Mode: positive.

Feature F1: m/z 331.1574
mz:83.0973 ab:3
mz:85.0632 ab:4
mz:141.0141 ab:4
mz:148.8914 ab:4
mz:148.9885 ab:100 (C2H6NaO4S+)
mz:149.0253 ab:5
mz:149.9915 ab:3
mz:150.9890 ab:5
mz:166.9995 ab:9
mz:168.0045 ab:4
mz:198.1566 ab:6
mz:198.1846 ab:28
mz:199.2107 ab:5
mz:201.1946 ab:5
mz:205.2547 ab:4
mz:252.7311 ab:3
mz:256.2306 ab:5
mz:274.2372 ab:3
mz:293.2059 ab:4
mz:294.2831 ab:4
mz:304.8992 ab:4
mz:331.1548 ab:27 (precursor)
Call: Ion formula probably C14H28NaO5S+. Observed at 5.2 min.
Possible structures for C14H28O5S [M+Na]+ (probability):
2-dodecanoyloxyethanesulfonic acid, CCCCCCCCCCCC(=O)OCCS(=O)(=O)O (0.38)
none of these (0.62)

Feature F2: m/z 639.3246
mz:146.0919 ab:5
mz:148.9885 ab:57 (C2H6NaO4S+)
mz:271.9201 ab:4
mz:276.9627 ab:7
mz:294.2788 ab:5
mz:331.1554 ab:100
mz:332.1596 ab:21
mz:333.1543 ab:9
mz:333.7106 ab:6
mz:334.0667 ab:4
mz:338.8970 ab:5
mz:347.1189 ab:7 (C12H27O7S2+)
mz:353.1317 ab:7
mz:371.1810 ab:5
mz:383.1428 ab:4
mz:393.3117 ab:5
mz:413.3170 ab:4
mz:460.1166 ab:4
mz:497.2045 ab:4
mz:623.3034 ab:4
mz:633.3188 ab:4
mz:637.3845 ab:4
Call: Ion formula probably C28H56NaO10S2+. A better scan would help confirm this. Observed at 5.2 min.

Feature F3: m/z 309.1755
mz:81.0690 ab:31 (C6H9+)
mz:95.0887 ab:31
mz:99.1183 ab:13
mz:109.1037 ab:26
mz:113.1322 ab:15 (C8H17+)
mz:123.1122 ab:13
mz:123.1320 ab:11
mz:142.9386 ab:16
mz:158.1735 ab:7
mz:165.1678 ab:14
mz:183.0277 ab:8
mz:183.1740 ab:100 (C12H23O+)
mz:184.1823 ab:29
mz:233.2223 ab:12
mz:264.7979 ab:12
mz:287.1211 ab:9
mz:307.1709 ab:17
Call: Ion formula probably C14H29O5S+. Observed at 5.3 min.
Possible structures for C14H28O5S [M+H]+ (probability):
2-dodecanoyloxyethanesulfonic acid, CCCCCCCCCCCC(=O)OCCS(=O)(=O)O (0.46)
none of these (0.54)

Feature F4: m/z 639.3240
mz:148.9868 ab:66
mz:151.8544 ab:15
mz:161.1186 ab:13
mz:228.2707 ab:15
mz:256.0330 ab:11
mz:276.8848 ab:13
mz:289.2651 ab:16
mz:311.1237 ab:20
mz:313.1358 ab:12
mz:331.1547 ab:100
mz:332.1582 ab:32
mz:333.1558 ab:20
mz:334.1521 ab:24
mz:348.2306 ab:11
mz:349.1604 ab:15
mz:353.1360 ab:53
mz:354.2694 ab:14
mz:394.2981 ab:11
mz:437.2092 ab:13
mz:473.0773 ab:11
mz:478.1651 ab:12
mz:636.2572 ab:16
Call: Ion formula probably C28H56NaO10S2+. A better scan would help confirm this. Observed at 5.3 min.

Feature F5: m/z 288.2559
mz:88.0763 ab:29 (C4H10NO+)
mz:88.9120 ab:3
mz:95.0824 ab:3
mz:102.9475 ab:3
mz:106.0316 ab:3
mz:106.0863 ab:70 (C4H12NO2+)
mz:107.0889 ab:6
mz:109.1006 ab:3
mz:120.9547 ab:2
mz:169.9149 ab:4
mz:217.1883 ab:3
mz:217.8571 ab:3
mz:227.2017 ab:14 (C14H27O2+)
mz:228.2103 ab:3
mz:232.8853 ab:3
mz:268.2571 ab:5
mz:269.2701 ab:3
mz:269.8741 ab:3
mz:270.2431 ab:6 (C16H32NO2+)
mz:270.9763 ab:3
mz:271.2464 ab:5
mz:288.2532 ab:100 (precursor)
Call: Likely Lauryl diethanolamide, CCCCCCCCCCCC(=O)N(CCO)CCO or a close isomer (C16H33NO3, [M+H]+). A better scan would help confirm this. Observed at 5.3 min.
Possible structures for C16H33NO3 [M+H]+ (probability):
Lauryl diethanolamide, CCCCCCCCCCCC(=O)N(CCO)CCO (0.36)
none of these (0.64)

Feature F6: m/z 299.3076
mz:92.0562 ab:10
mz:117.9507 ab:8
mz:123.1189 ab:12
mz:126.9775 ab:7
mz:141.1676 ab:7
mz:190.0027 ab:7
mz:194.2259 ab:6
mz:212.2081 ab:9
mz:240.2356 ab:5
mz:241.0504 ab:8
mz:245.1654 ab:8
mz:267.7643 ab:6
mz:268.2650 ab:100 (C17H34NO+)
mz:269.2663 ab:9
mz:269.7108 ab:4
mz:270.2679 ab:13
mz:273.1316 ab:9
mz:282.2767 ab:24
mz:283.9353 ab:11
mz:299.3065 ab:98 (precursor)
Call: Likely N-(4-aminobutyl)tetradecanamide, CCCCCCCCCCCCCC(=O)NCCCCN or a close isomer (C18H38N2O, [M+H]+). Observed at 5.3 min.

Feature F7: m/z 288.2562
mz:88.0744 ab:13
mz:89.0801 ab:11
mz:89.9540 ab:4
mz:95.0804 ab:5
mz:106.0864 ab:78 (C4H12NO2+)
mz:107.0895 ab:5
mz:109.0946 ab:5
mz:120.9547 ab:4
mz:159.0979 ab:6
mz:184.7755 ab:6
mz:210.0753 ab:5
mz:212.2110 ab:4
mz:227.2010 ab:39 (C14H27O2+)
mz:227.2269 ab:4
mz:227.8053 ab:4
mz:228.2013 ab:15
mz:268.2690 ab:5
mz:270.2414 ab:11 (C16H32NO2+)
mz:271.2481 ab:5
mz:272.2457 ab:4
mz:286.2625 ab:4
mz:288.2520 ab:100 (precursor)
Call: Likely Lauryl diethanolamide, CCCCCCCCCCCC(=O)N(CCO)CCO or a close isomer (C16H33NO3, [M+H]+). Class: Fatty Acyls. A better scan would help confirm this. Observed at 5.4 min.
Possible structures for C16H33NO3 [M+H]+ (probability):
Lauryl diethanolamide, CCCCCCCCCCCC(=O)N(CCO)CCO (0.36)
none of these (0.64)

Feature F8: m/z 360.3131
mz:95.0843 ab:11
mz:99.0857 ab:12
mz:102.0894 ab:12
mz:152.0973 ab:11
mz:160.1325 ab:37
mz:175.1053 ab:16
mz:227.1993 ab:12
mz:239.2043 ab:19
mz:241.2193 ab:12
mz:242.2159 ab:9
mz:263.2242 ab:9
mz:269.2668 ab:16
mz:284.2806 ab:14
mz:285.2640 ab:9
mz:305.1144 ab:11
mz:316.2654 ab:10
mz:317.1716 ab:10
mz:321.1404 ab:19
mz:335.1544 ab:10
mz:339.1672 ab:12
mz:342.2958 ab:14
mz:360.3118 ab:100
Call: Ion formula probably C20H42NO4+. Observed at 5.4 min.

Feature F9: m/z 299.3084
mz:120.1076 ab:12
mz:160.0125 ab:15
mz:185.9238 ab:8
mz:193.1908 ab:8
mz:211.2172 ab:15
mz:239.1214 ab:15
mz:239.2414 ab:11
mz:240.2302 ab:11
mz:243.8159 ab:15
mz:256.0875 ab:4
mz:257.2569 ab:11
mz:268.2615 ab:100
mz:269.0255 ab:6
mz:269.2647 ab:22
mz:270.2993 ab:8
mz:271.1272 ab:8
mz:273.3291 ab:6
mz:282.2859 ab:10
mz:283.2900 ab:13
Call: Candidate ion formulas, none certain: C18H39N2O+ 0.12. Observed at 5.4 min.

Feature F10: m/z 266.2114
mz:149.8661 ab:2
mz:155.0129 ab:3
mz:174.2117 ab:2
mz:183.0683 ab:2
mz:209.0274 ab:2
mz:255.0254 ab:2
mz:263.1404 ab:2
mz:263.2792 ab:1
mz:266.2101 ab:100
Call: Ion formula C14H29NNaO2+; adduct and structure open. Another ion of the same compound would help confirm this. Observed at 5.4 min.

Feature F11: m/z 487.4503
mz:160.1634 ab:6
mz:165.0249 ab:10
mz:227.1244 ab:9
mz:227.2113 ab:8 (C13H27N2O+)
mz:228.2056 ab:11
mz:242.2903 ab:7
mz:244.2274 ab:100 (C14H30NO2+)
mz:246.1224 ab:4
mz:246.2379 ab:8
mz:253.2815 ab:10
mz:351.1559 ab:14
mz:374.1104 ab:9
mz:389.1144 ab:6
mz:397.1510 ab:6
mz:419.4370 ab:4
mz:420.1011 ab:10
mz:469.3389 ab:7
mz:485.3157 ab:9
mz:485.4034 ab:8
Call: Ion formula probably C28H59N2O4+. Another ion of the same compound would help confirm this. Observed at 5.4 min.

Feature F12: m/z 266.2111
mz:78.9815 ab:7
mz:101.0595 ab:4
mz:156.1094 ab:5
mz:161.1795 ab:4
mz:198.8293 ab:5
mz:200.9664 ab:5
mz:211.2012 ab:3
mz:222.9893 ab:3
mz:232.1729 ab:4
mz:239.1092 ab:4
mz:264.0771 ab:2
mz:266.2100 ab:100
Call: Ion formula C14H29NNaO2+; adduct and structure open. Another ion of the same compound would help confirm this. Observed at 5.4 min.

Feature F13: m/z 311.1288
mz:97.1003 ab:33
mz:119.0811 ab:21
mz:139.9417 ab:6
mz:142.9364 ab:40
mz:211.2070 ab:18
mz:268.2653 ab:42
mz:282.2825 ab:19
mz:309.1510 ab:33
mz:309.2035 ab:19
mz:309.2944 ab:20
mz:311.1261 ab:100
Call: Unknown. Observed at 5.5 min.

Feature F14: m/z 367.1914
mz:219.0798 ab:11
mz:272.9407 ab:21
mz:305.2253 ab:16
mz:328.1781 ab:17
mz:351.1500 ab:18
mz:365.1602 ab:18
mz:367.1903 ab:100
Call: Ion formula probably C21H28NaO4+. Another ion of the same compound would help confirm this. Observed at 5.5 min.

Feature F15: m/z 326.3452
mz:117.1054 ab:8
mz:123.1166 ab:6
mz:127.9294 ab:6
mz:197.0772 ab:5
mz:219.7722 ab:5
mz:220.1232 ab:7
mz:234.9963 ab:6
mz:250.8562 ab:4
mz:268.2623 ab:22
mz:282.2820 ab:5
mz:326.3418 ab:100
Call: Ion formula probably C21H44NO+. Observed at 5.6 min.

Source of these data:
Species: Homo sapiens
Instrument: maXis
Extract: ethanol-water (1:1)
Material: hand skin swab
Method: C18 reverse phase, ESI positive, maXis
Clinical group: healthy
Study: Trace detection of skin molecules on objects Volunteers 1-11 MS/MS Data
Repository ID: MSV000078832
